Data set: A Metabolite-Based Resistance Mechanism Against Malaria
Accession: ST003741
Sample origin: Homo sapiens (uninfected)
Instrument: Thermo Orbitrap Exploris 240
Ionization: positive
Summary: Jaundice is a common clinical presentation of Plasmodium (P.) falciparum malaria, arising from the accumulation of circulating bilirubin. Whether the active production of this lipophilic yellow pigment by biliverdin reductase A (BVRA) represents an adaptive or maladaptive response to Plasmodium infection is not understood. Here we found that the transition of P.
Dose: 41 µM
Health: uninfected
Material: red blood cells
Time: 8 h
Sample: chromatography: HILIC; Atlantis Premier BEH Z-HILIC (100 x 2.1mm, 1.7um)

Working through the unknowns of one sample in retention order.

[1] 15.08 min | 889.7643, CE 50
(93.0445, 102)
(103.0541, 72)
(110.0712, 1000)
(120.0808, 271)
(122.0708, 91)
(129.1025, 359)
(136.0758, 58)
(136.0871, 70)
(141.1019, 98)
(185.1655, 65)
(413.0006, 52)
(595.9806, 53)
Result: Fragments with one fitting formula: 141.1019 C7H13N2O+, 136.0871 C7H10N3+, 136.0758 C8H10NO+, 129.1025 C6H13N2O+, 122.0708 C6H8N3+, 120.0808 C8H10N+, 110.0712 C5H8N3+, 103.0541 C8H7+, 93.0445 C5H5N2+. Possible markers: 120.0808 (phenylalanine immonium), 110.0712 (histidine immonium). The spectrum may be mixed.

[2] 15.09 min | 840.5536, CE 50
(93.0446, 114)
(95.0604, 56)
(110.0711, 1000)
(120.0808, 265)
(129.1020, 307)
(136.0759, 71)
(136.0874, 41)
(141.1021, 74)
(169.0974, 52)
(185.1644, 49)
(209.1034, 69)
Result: Fragments with one fitting formula: 169.0974 C8H13N2O2+, 141.1021 C7H13N2O+, 136.0759 C8H10NO+, 129.1020 C6H13N2O+, 120.0808 C8H10N+, 110.0711 C5H8N3+, 95.0604 C5H7N2+, 93.0446 C5H5N2+. Possible markers: 120.0808 (phenylalanine immonium), 110.0711 (histidine immonium). The spectrum may be mixed.

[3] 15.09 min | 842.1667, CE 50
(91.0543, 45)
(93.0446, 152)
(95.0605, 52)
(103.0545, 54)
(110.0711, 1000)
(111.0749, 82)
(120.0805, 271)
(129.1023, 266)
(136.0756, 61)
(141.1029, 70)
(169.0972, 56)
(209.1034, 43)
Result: Fragments with one fitting formula: 169.0972 C8H13N2O2+, 136.0756 C8H10NO+, 129.1023 C6H13N2O+, 120.0805 C8H10N+, 110.0711 C5H8N3+, 103.0545 C8H7+, 95.0605 C5H7N2+, 93.0446 C5H5N2+. Possible markers: 120.0805 (phenylalanine immonium), 110.0711 (histidine immonium). The spectrum may be mixed.

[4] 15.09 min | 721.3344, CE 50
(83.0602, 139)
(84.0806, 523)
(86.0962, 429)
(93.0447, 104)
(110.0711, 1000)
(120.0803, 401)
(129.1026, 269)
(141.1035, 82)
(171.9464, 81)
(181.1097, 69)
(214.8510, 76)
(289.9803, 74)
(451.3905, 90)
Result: Tentative formulas, best first: C35H50N6NaO7S+ (82% of fragment height). Fragments with one fitting formula: 120.0803 C8H10N+, 110.0711 C5H8N3+, 93.0447 C5H5N2+, 86.0962 C5H12N+, 84.0806 C5H10N+, 83.0602 C4H7N2+. Possible markers: 120.0803 (phenylalanine immonium), 110.0711 (histidine immonium), 86.0962 (leucine or isoleucine immonium). The spectrum may be mixed.

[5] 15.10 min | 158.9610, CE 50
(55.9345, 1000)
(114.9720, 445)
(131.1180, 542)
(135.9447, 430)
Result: Likely inorganic or metal-containing ion. Estimated probability 0.65.

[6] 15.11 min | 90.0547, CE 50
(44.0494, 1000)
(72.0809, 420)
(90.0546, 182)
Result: [M+H]+ of C3H7NO2; best candidate, uncertain: Alanine, CC(N)C(=O)O. Likely class: Carboxylic acids and derivatives. Estimated probability 0.51.
Structure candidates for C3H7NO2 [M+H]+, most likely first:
- Alanine, CC(N)C(=O)O: 51%
- Sarcosine, CNCC(=O)O: 13%
- other: 36%
Annotated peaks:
- 44.0494 C2H6N+
- 90.0546 precursor

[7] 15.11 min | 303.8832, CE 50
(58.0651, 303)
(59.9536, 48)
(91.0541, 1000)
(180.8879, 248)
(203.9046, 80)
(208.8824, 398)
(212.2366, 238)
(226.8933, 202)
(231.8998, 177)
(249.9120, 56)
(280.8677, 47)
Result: Fragments with one fitting formula: 91.0541 C7H7+, 58.0651 C3H8N+. Possible markers: 91.0541 (benzyl or tropylium). The spectrum may be mixed.

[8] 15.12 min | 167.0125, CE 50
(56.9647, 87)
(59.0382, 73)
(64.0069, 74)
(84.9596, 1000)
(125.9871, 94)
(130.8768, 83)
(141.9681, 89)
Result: Probably not a sample metabolite as such: calcium adduct ion, CaC5H7N2O2+. Estimated probability 0.76.
